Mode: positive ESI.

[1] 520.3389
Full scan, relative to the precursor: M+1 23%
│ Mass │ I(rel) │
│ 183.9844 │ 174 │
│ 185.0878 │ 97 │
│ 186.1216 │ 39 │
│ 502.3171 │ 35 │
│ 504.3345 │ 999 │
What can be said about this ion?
Tentative composition C26H51NO7P+. A better scan would help confirm this. Some main peaks are unassigned, so the spectrum may be mixed. tR 81.6 min. Energy setting: 35.

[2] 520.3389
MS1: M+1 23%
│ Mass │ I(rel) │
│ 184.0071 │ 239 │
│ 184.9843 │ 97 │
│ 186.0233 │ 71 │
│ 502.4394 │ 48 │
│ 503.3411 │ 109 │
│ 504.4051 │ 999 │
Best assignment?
Ion formula C26H51NO7P+; adduct and structure open. A better scan would help confirm this. Some main peaks are unassigned, so the spectrum may be mixed. tR 81.6 min. Energy setting: 35.

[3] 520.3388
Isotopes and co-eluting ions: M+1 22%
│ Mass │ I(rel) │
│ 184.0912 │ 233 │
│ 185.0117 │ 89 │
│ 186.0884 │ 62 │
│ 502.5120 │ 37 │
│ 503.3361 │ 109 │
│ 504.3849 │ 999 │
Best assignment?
Tentative composition C26H51NO7P+. A better scan would help confirm this. Some main peaks are unassigned, so the spectrum may be mixed. tR 81.7 min. Energy setting: 35.

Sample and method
Listed for the study as a whole: Petroselinum crispum, blank sample
Instrument: LTQ-FT (Thermo Fisher Scientific)
This injection: treatment: greenhouse grown, 34S labeled; organism: Petroselinum crispum; tissue: shoot; cultivar: Paramount
Title: LC-MS analysis of parsley
